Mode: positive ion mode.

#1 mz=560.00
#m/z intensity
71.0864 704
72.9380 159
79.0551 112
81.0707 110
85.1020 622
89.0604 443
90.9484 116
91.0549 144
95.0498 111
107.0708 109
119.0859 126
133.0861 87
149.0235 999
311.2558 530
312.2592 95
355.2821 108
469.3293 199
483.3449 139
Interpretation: Low-mass fragments fit 133.0861 C6H13O3+, 119.0859 C9H11+, 107.0708 C4H11O3+, 95.0498 C6H7O+, 91.0549 C7H7+, 89.0604 C4H9O2+, 85.1020 C6H13+, 81.0707 C6H9+, 79.0551 C6H7+. Formula: undetermined. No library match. Retention 41.8 min.

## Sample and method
Mass spectrometer: Q Exactive
Material: sewage sludge
Study: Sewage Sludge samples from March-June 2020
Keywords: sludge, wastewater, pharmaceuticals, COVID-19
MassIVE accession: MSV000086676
